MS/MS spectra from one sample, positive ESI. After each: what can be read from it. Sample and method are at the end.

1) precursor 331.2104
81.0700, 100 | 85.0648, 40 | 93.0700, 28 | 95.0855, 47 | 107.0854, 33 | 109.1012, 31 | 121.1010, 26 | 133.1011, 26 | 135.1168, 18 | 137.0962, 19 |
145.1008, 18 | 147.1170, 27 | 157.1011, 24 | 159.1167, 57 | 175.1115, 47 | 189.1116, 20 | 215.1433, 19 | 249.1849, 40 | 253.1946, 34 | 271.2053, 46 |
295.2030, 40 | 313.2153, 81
Tentative composition C13H27N6O4+. The call may need more than this one scan. RT = 4.6 min.
Peaks: 189.1116: C9H17O4+ (loss of C4H10N6); 137.0962: C9H13O+ (loss of C4H14N6O3); 121.1010: C9H13+; 109.1012: C8H13+; 107.0854: C8H11+; 95.0855: C7H11+; 93.0700: C7H9+; 85.0648: C5H9O+; 81.0700: C6H9+

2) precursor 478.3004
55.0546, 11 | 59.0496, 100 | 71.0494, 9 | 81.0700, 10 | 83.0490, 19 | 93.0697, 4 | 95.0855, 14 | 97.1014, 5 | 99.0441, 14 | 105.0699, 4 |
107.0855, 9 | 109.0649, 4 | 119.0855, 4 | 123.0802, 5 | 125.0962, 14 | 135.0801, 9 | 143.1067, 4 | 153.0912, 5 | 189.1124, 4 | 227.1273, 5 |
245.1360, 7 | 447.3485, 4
Ion C23H44NO9+, likely [M+NH4]+ of C23H40O9; structure open. RT = 4.6 min.
Peaks: 227.1273: C12H19O4+; 189.1124: C9H17O4+; 153.0912: C9H13O2+; 135.0801: C9H11O+; 125.0962: C8H13O+; 123.0802: C8H11O+; 107.0855: C8H11+; 99.0441: C5H7O2+; 97.1014: C7H13+; 95.0855: C7H11+; 93.0697: C7H9+; 83.0490: C5H7O+; 81.0700: C6H9+; 71.0494: C4H7O+; 59.0496: C3H7O+; 55.0546: C4H7+

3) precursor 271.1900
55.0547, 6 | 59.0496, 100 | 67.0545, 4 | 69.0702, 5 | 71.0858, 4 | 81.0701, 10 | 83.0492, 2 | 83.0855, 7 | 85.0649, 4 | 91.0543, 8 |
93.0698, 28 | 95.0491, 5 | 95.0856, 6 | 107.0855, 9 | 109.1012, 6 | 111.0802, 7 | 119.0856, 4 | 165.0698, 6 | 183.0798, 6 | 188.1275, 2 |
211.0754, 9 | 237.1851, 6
Ion C15H27O4+, likely [M+H]+ of C15H26O4; structure open. RT = 4.5 min.
Peaks: 111.0802: C7H11O+ (loss of C8H16O3); 109.1012: C8H13+ (loss of C7H14O4); 107.0855: C8H11+ (loss of C7H16O4); 95.0856: C7H11+ (loss of C8H16O4); 95.0491: C6H7O+ (loss of C9H20O3); 93.0698: C7H9+ (loss of C8H18O4); 91.0543: C7H7+ (loss of C8H20O4); 85.0649: C5H9O+ (loss of C10H18O3); 83.0855: C6H11+ (loss of C9H16O4); 81.0701: C6H9+ (loss of C9H18O4); 69.0702: C5H9+; 59.0496: C3H7O+; 55.0547: C4H7+

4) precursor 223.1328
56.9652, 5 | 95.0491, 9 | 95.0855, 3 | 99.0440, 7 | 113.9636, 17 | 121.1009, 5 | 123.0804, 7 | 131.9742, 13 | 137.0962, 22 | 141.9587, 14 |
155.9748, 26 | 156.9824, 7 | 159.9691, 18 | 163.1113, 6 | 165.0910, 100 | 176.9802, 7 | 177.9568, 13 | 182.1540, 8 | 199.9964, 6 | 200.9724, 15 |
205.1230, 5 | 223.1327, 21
Tentative composition C13H19O3+. May be an in-source fragment. RT = 4.5 min.
Peaks: 223.1327: C13H19O3+ precursor; 205.1230: C13H17O2+ (loss of H2O); 165.0910: C10H13O2+ (loss of C3H6O); 163.1113: C11H15O+ (loss of C2H4O2); 137.0962: C9H13O+ (loss of C4H6O2); 123.0804: C8H11O+ (loss of C5H8O2); 121.1009: C9H13+ (loss of C4H6O3); 99.0440: C5H7O2+ (loss of C8H12O); 95.0491: C6H7O+ (loss of C7H12O2)

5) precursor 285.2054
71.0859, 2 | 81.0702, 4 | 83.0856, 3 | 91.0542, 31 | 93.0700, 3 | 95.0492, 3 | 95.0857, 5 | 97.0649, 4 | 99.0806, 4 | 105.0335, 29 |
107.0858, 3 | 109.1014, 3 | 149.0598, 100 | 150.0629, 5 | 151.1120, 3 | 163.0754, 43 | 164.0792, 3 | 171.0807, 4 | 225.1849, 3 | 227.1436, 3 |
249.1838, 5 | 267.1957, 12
Ion C16H29O4+, likely [M+H]+ of C16H28O4; structure open. RT = 5.3 min.
Peaks: 267.1957: C16H27O3+ (loss of H2O); 249.1838: C16H25O2+ (loss of 2 H2O); 149.0598: C9H9O2+ (loss of C7H20O2); 105.0335: C7H5O+ (loss of C9H24O3); 95.0857: C7H11+ (loss of C9H18O4); 91.0542: C7H7+ (loss of C9H22O4); 81.0702: C6H9+

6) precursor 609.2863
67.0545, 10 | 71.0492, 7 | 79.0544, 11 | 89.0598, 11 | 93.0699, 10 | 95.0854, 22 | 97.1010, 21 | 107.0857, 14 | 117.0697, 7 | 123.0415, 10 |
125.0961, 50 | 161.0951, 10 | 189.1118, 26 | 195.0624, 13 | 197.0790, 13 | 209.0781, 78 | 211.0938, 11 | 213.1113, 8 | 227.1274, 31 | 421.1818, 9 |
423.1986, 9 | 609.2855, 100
Low-mass fragments fit 125.0961 C8H13O+, 117.0697 C9H9+, 107.0857 C8H11+, 97.1010 C7H13+, 95.0854 C7H11+, 93.0699 C7H9+, 89.0598 C4H9O2+, 79.0544 C6H7+, 71.0492 C4H7O+, 67.0545 C5H7+. RT = 5.3 min

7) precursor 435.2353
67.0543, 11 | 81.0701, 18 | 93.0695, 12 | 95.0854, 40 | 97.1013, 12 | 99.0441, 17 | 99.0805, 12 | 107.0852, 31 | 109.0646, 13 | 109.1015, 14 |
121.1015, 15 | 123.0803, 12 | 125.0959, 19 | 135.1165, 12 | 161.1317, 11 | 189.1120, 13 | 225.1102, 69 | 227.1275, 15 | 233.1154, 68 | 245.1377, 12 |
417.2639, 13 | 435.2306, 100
Formula candidates: C22H36NaO7+, score 0.18. Low-mass fragments fit 161.1317 C12H17+, 135.1165 C10H15+, 123.0803 C8H11O+, 121.1015 C9H13+, 109.1015 C8H13+, 107.0852 C8H11+, 99.0805 C6H11O+, 99.0441 C5H7O2+, 97.1013 C7H13+, 95.0854 C7H11+, 93.0695 C7H9+, 81.0701 C6H9+, 67.0543 C5H7+. RT = 5.2 min

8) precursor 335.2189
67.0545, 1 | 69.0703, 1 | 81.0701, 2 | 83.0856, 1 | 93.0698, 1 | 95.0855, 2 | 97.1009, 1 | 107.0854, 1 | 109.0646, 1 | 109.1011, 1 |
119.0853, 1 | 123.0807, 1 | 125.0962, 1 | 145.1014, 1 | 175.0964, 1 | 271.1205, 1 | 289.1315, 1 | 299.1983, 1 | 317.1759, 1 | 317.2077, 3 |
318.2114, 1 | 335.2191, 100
Ion C18H32NaO4+, likely [M+Na]+ of C18H32O4; structure open. RT = 4.9 min.
Peaks: 335.2191: C18H32NaO4+ precursor; 317.2077: C18H30NaO3+ (loss of H2O); 175.0964: C8H15O4+ (loss of C10H17Na); 145.1014: C11H13+ (loss of C7H19NaO4); 125.0962: C8H13O+; 123.0807: C8H11O+; 119.0853: C9H11+; 109.1011: C8H13+; 109.0646: C7H9O+; 107.0854: C8H11+; 97.1009: C7H13+; 95.0855: C7H11+; 93.0698: C7H9+; 83.0856: C6H11+; 81.0701: C6H9+; 69.0703: C5H9+; 67.0545: C5H7+

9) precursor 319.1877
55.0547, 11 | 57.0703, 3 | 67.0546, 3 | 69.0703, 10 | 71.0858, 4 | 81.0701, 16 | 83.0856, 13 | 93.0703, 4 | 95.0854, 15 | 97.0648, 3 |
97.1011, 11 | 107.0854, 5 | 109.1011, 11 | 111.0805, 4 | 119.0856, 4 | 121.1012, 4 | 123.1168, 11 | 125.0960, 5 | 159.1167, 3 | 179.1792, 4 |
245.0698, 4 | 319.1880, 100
Ion C17H28NaO4+, likely [M+Na]+ of C17H28O4; structure open. RT = 5.3 min.
Peaks: 319.1880: C17H28NaO4+ precursor; 179.1792: C13H23+ (loss of C4H5NaO4); 159.1167: C12H15+ (loss of C5H13NaO4); 125.0960: C8H13O+ (loss of C9H15NaO3); 123.1168: C9H15+ (loss of C8H13NaO4); 121.1012: C9H13+ (loss of C8H15NaO4); 119.0856: C9H11+; 111.0805: C7H11O+; 109.1011: C8H13+; 107.0854: C8H11+; 97.1011: C7H13+; 97.0648: C6H9O+; 95.0854: C7H11+; 93.0703: C7H9+; 83.0856: C6H11+; 81.0701: C6H9+; 71.0858: C5H11+; 69.0703: C5H9+; 67.0546: C5H7+; 57.0703: C4H9+; 55.0547: C4H7+

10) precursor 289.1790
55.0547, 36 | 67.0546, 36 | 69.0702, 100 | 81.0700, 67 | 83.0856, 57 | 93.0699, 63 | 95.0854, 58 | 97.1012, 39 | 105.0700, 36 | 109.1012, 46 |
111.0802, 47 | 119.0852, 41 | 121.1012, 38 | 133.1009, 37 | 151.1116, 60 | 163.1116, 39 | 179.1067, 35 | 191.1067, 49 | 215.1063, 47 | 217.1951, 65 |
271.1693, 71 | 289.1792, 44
The ion is C18H25O3+. A better scan would help confirm this. RT = 4.7 min.
Peaks: 289.1792: C18H25O3+ precursor; 271.1693: C18H23O2+ (loss of H2O); 217.1951: C16H25+ (loss of C2O3); 215.1063: C14H15O2+ (loss of C4H10O); 191.1067: C12H15O2+ (loss of C6H10O); 179.1067: C11H15O2+ (loss of C7H10O); 163.1116: C11H15O+ (loss of C7H10O2); 151.1116: C10H15O+ (loss of C8H10O2); 133.1009: C10H13+ (loss of C8H12O3); 121.1012: C9H13+ (loss of C9H12O3); 119.0852: C9H11+ (loss of C9H14O3); 111.0802: C7H11O+ (loss of C11H14O2); 109.1012: C8H13+ (loss of C10H12O3); 105.0700: C8H9+ (loss of C10H16O3); 97.1012: C7H13+ (loss of C11H12O3); 95.0854: C7H11+ (loss of C11H14O3); 93.0699: C7H9+ (loss of C11H16O3); 83.0856: C6H11+; 81.0700: C6H9+; 69.0702: C5H9+; 67.0546: C5H7+; 55.0547: C4H7+

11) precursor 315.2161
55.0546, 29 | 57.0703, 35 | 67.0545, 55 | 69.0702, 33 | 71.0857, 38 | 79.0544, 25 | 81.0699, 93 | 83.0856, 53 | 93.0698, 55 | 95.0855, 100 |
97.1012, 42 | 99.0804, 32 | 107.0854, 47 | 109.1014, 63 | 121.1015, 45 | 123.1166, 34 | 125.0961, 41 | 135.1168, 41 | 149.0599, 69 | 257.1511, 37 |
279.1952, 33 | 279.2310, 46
Ion C17H31O5+, likely [M+H]+ of C17H30O5; structure open. RT = 5.2 min.
Peaks: 279.1952: C17H27O3+ (loss of 2 H2O); 149.0599: C9H9O2+ (loss of C8H22O3); 135.1168: C10H15+ (loss of C7H16O5); 125.0961: C8H13O+ (loss of C9H18O4); 123.1166: C9H15+ (loss of C8H16O5); 121.1015: C9H13+ (loss of C8H18O5); 109.1014: C8H13+; 107.0854: C8H11+; 99.0804: C6H11O+; 97.1012: C7H13+; 95.0855: C7H11+; 93.0698: C7H9+; 83.0856: C6H11+; 81.0699: C6H9+; 79.0544: C6H7+; 71.0857: C5H11+; 69.0702: C5H9+; 67.0545: C5H7+; 57.0703: C4H9+; 55.0546: C4H7+

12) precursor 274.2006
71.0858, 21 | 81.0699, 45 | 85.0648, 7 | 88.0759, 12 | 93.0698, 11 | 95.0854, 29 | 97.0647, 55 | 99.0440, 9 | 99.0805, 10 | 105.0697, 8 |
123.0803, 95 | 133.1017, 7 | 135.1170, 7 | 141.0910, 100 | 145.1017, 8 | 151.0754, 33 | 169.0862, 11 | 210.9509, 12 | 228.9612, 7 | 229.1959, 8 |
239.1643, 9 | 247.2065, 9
Ion C14H28NO4+, likely [M+NH4]+ of C14H24O4; structure open. A better scan would help confirm this. RT = 5.3 min.
Peaks: 239.1643: C14H23O3+ (loss of H2O + NH3); 145.1017: C11H13+ (loss of C3H15NO4); 141.0910: C8H13O2+ (loss of C6H15NO2); 135.1170: C10H15+ (loss of C4H13NO4); 133.1017: C10H13+ (loss of C4H15NO4); 123.0803: C8H11O+ (loss of C6H17NO3); 105.0697: C8H9+ (loss of C6H19NO4); 99.0805: C6H11O+ (loss of C8H17NO3); 99.0440: C5H7O2+ (loss of C9H21NO2); 97.0647: C6H9O+ (loss of C8H19NO3); 95.0854: C7H11+ (loss of C7H17NO4); 93.0698: C7H9+ (loss of C7H19NO4); 85.0648: C5H9O+ (loss of C9H19NO3); 81.0699: C6H9+ (loss of C8H19NO4); 71.0858: C5H11+

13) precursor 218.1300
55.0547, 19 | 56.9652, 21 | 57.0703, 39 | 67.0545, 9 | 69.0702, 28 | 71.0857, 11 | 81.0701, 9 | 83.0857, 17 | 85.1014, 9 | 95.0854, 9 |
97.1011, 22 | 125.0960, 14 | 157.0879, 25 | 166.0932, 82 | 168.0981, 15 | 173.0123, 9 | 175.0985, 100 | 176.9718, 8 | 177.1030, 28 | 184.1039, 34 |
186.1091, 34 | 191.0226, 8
Low-mass fragments fit 125.0960 C8H13O+, 97.1011 C7H13+, 95.0854 C7H11+, 85.1014 C6H13+, 83.0857 C6H11+, 81.0701 C6H9+, 71.0857 C5H11+, 69.0702 C5H9+, 67.0545 C5H7+, 57.0703 C4H9+, 55.0547 C4H7+. RT = 5.2 min

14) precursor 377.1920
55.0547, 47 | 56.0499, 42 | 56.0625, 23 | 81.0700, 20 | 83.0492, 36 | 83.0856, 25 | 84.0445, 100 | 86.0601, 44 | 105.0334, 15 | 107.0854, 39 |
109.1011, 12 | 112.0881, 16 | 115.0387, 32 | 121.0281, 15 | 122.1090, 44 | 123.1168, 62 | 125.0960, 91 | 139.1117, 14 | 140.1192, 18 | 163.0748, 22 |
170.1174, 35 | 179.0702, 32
Formula candidates: C16H29N2O8+, score 0.19. Low-mass fragments fit 139.1117 C9H15O+, 125.0960 C8H13O+, 123.1168 C9H15+, 115.0387 C5H7O3+, 109.1011 C8H13+, 107.0854 C8H11+, 86.0601 C4H8NO+, 84.0445 C4H6NO+, 83.0856 C6H11+, 83.0492 C5H7O+, 81.0700 C6H9+, 56.0499 C3H6N+, 55.0547 C4H7+. RT = 5.6 min

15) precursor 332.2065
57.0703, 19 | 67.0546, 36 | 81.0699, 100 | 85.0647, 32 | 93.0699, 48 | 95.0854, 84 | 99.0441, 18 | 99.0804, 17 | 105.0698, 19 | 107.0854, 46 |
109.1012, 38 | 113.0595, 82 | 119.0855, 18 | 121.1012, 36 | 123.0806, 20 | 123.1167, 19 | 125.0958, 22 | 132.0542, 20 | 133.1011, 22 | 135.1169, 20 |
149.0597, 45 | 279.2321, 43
Tentative composition C16H30NO6+. Another ion of the same compound would help confirm this. RT = 4.8 min.
Peaks: 149.0597: C9H9O2+ (loss of C7H21NO4); 135.1169: C10H15+ (loss of C6H15NO6); 133.1011: C10H13+ (loss of C6H17NO6); 125.0958: C8H13O+; 123.1167: C9H15+; 123.0806: C8H11O+; 121.1012: C9H13+; 119.0855: C9H11+; 113.0595: C6H9O2+; 109.1012: C8H13+; 107.0854: C8H11+; 105.0698: C8H9+; 99.0804: C6H11O+; 99.0441: C5H7O2+; 95.0854: C7H11+; 93.0699: C7H9+; 85.0647: C5H9O+; 81.0699: C6H9+; 67.0546: C5H7+; 57.0703: C4H9+

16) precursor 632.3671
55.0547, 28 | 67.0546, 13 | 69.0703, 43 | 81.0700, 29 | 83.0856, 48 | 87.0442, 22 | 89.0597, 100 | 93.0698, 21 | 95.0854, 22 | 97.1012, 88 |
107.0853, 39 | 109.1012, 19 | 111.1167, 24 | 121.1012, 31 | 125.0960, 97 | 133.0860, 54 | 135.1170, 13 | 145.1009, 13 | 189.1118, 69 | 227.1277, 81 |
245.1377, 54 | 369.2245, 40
Low-mass fragments fit 145.1009 C11H13+, 135.1170 C10H15+, 133.0860 C6H13O3+, 125.0960 C8H13O+, 121.1012 C9H13+, 111.1167 C8H15+, 109.1012 C8H13+, 107.0853 C8H11+, 97.1012 C7H13+, 95.0854 C7H11+, 93.0698 C7H9+, 89.0597 C4H9O2+, 87.0442 C4H7O2+, 83.0856 C6H11+, 81.0700 C6H9+, 69.0703 C5H9+, 67.0546 C5H7+, 55.0547 C4H7+. RT = 5.5 min

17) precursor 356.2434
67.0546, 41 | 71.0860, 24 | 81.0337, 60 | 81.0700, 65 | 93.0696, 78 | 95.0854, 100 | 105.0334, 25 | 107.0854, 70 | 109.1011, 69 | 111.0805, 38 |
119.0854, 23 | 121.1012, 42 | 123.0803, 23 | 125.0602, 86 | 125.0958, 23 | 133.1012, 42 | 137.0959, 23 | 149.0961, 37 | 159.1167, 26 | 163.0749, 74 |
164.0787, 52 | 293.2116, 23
Tentative composition C19H34NO5+. RT = 5.1 min.
Peaks: 293.2116: C18H29O3+ (loss of CH5NO2); 163.0749: C10H11O2+ (loss of C9H23NO3); 159.1167: C12H15+ (loss of C7H19NO5); 149.0961: C10H13O+; 137.0959: C9H13O+; 133.1012: C10H13+; 125.0958: C8H13O+; 125.0602: C7H9O2+; 123.0803: C8H11O+; 121.1012: C9H13+; 119.0854: C9H11+; 111.0805: C7H11O+; 109.1011: C8H13+; 107.0854: C8H11+; 105.0334: C7H5O+; 95.0854: C7H11+; 93.0696: C7H9+; 81.0700: C6H9+; 81.0337: C5H5O+; 71.0860: C5H11+; 67.0546: C5H7+

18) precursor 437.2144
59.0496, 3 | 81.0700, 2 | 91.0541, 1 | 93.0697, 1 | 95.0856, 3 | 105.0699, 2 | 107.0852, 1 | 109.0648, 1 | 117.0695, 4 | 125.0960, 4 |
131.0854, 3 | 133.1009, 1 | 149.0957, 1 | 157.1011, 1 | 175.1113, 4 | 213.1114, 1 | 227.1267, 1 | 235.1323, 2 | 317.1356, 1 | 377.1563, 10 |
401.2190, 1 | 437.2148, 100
Ion C21H34NaO8+, likely [M+Na]+ of C21H34O8; structure open. RT = 4.4 min.
Peaks: 437.2148: C21H34NaO8+ precursor; 377.1563: C18H26NaO7+ (loss of C3H8O); 317.1356: C16H22NaO5+ (loss of C5H12O3); 235.1323: C14H19O3+; 227.1267: C12H19O4+; 213.1114: C11H17O4+; 175.1113: C12H15O+; 157.1011: C12H13+; 149.0957: C10H13O+; 133.1009: C10H13+; 131.0854: C10H11+; 125.0960: C8H13O+; 117.0695: C9H9+; 109.0648: C7H9O+; 107.0852: C8H11+; 105.0699: C8H9+; 95.0856: C7H11+; 93.0697: C7H9+; 91.0541: C7H7+; 81.0700: C6H9+; 59.0496: C3H7O+

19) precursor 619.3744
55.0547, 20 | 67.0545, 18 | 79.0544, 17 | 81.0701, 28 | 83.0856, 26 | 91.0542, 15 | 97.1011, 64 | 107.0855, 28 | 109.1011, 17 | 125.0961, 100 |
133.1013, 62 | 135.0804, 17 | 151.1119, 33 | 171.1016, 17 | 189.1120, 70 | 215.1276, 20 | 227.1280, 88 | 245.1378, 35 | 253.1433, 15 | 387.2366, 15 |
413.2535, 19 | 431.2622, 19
Formula candidates: C37H51N2O6+, score 0.14. Low-mass fragments fit 171.1016 C9H15O3+, 151.1119 C10H15O+, 135.0804 C9H11O+, 133.1013 C10H13+, 125.0961 C8H13O+, 109.1011 C8H13+, 107.0855 C8H11+, 97.1011 C7H13+, 91.0542 C7H7+, 83.0856 C6H11+, 81.0701 C6H9+, 79.0544 C6H7+, 67.0545 C5H7+, 55.0547 C4H7+. RT = 5.3 min

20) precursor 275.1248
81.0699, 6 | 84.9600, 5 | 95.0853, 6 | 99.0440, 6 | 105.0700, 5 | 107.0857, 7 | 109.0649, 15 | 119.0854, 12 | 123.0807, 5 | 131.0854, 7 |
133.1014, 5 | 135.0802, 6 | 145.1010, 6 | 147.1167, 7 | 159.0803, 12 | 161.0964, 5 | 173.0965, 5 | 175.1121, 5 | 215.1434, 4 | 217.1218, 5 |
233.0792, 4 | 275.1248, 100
Tentative composition C14H20NaO4+. RT = 4.8 min.
Peaks: 275.1248: C14H20NaO4+ precursor; 233.0792: C11H14NaO4+ (loss of C3H6); 217.1218: C14H17O2+ (loss of H3NaO2); 175.1121: C12H15O+ (loss of C2H5NaO3); 173.0965: C12H13O+ (loss of C2H7NaO3); 161.0964: C11H13O+ (loss of C3H7NaO3); 159.0803: C11H11O+ (loss of C3H9NaO3); 147.1167: C11H15+ (loss of C3H5NaO4); 145.1010: C11H13+ (loss of C3H7NaO4); 135.0802: C9H11O+ (loss of C5H9NaO3); 133.1014: C10H13+ (loss of C4H7NaO4); 131.0854: C10H11+ (loss of C4H9NaO4); 123.0807: C8H11O+ (loss of C6H9NaO3); 119.0854: C9H11+ (loss of C5H9NaO4); 109.0649: C7H9O+ (loss of C7H11NaO3); 107.0857: C8H11+ (loss of C6H9NaO4); 105.0700: C8H9+ (loss of C6H11NaO4); 99.0440: C5H7O2+ (loss of C9H13NaO2); 95.0853: C7H11+ (loss of C7H9NaO4); 81.0699: C6H9+ (loss of C8H11NaO4)

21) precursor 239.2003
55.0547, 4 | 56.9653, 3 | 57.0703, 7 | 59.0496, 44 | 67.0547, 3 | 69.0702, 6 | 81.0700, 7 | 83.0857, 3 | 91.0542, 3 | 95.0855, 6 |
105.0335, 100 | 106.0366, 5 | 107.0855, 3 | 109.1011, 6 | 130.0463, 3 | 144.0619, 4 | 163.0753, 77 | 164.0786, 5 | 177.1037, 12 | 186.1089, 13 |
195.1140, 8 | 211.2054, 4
Ion C15H27O2+, likely [M+H]+ of C15H26O2; structure open. RT = 5.2 min

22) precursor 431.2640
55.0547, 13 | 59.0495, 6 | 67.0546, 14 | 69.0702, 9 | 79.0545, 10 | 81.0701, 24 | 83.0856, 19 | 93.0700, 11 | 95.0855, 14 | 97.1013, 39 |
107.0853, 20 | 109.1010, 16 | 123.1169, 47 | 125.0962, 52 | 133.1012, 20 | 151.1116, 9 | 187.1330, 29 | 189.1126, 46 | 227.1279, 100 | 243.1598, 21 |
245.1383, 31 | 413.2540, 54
Tentative composition C22H39O8+. RT = 5.1 min.
Peaks: 413.2540: C22H37O7+ (loss of H2O); 245.1383: C12H21O5+ (loss of C10H18O3); 243.1598: C13H23O4+ (loss of C9H16O4); 227.1279: C12H19O4+; 189.1126: C9H17O4+; 187.1330: C10H19O3+; 151.1116: C10H15O+; 133.1012: C10H13+; 125.0962: C8H13O+; 123.1169: C9H15+; 109.1010: C8H13+; 107.0853: C8H11+; 97.1013: C7H13+; 95.0855: C7H11+; 93.0700: C7H9+; 83.0856: C6H11+; 81.0701: C6H9+; 79.0545: C6H7+; 69.0702: C5H9+; 67.0546: C5H7+; 59.0495: C3H7O+; 55.0547: C4H7+

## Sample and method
Acquired on: Q Exactive
Run type: blank
Method: C18 RP-UHPLC Q Exactive positive
Title: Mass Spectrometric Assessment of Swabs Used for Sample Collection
